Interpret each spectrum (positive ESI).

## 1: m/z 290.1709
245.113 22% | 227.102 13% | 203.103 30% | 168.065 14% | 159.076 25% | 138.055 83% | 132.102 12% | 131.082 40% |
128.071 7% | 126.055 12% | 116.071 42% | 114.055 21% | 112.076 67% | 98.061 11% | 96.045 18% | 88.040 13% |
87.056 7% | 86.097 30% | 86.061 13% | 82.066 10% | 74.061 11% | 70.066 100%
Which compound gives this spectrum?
Ion formula probably C12H24N3O5+. tR 5.0 min.
Fragment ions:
- m/z 245.113 C10H17N2O5+ loss of C2H7N
- m/z 227.102 C10H15N2O4+ loss of C2H9NO
- m/z 203.103 C8H15N2O4+ loss of C4H9NO
- m/z 159.076 C6H11N2O3+
- m/z 138.055 C7H8NO2+
- m/z 132.102 C6H14NO2+
- m/z 131.082 C5H11N2O2+
- m/z 128.071 C6H10NO2+
- m/z 126.055 C6H8NO2+
- m/z 116.071 C5H10NO2+
- m/z 114.055 C5H8NO2+
- m/z 112.076 C6H10NO+
- m/z 98.061 C5H8NO+
- m/z 96.045 C5H6NO+
- m/z 88.040 C3H6NO2+
- m/z 87.056 C3H7N2O+
- m/z 86.097 C5H12N+
- m/z 86.061 C4H8NO+
- m/z 82.066 C5H8N+
- m/z 74.061 C3H8NO+
- m/z 70.066 C4H8N+

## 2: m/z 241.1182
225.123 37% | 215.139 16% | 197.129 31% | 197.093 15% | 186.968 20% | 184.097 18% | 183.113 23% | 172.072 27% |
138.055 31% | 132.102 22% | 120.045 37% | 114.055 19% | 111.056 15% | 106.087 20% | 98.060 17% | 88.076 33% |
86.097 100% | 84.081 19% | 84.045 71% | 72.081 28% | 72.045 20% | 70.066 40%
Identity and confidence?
Ion formula probably C11H17N2O4+. tR 5.0 min.
Fragment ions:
- m/z 197.129 C10H17N2O2+ loss of CO2
- m/z 197.093 C9H13N2O3+ loss of C2H4O
- m/z 184.097 C9H14NO3+ loss of C2H3NO
- m/z 183.113 C9H15N2O2+ loss of C2H2O2
- m/z 138.055 C7H8NO2+
- m/z 132.102 C6H14NO2+
- m/z 120.045 C7H6NO+
- m/z 114.055 C5H8NO2+
- m/z 111.056 C5H7N2O+
- m/z 106.087 C4H12NO2+
- m/z 98.060 C5H8NO+
- m/z 88.076 C4H10NO+
- m/z 86.097 C5H12N+
- m/z 84.081 C5H10N+
- m/z 84.045 C4H6NO+
- m/z 72.081 C4H10N+
- m/z 72.045 C3H6NO+
- m/z 70.066 C4H8N+

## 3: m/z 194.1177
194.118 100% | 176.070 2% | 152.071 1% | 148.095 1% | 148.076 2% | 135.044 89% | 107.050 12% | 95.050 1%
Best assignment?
Tentatively (4-carboxyphenyl)methyl-trimethylazanium, C[N+](C)(C)Cc1ccc(C(=O)O)cc1 or a related isomer (C11H16NO2, [M]+). tR 5.1 min.
Fragment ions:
- m/z 194.118 C11H16NO2+ precursor
- m/z 135.044 C8H7O2+ loss of C3H9N
- m/z 107.050 C7H7O+ loss of C4H9NO
Ranked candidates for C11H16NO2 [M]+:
- 0.34 (4-carboxyphenyl)methyl-trimethylazanium, C[N+](C)(C)Cc1ccc(C(=O)O)cc1
- 0.06 (3-carboxyphenyl)methyl-trimethylazanium, C[N+](C)(C)Cc1cccc(C(=O)O)c1
- 0.60 none of these

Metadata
Organism or sample type: Streptomyces clavuligerus
Acquired on: Q Exactive
Genotype: nocE overexpression
Extract: methanol
Dataset: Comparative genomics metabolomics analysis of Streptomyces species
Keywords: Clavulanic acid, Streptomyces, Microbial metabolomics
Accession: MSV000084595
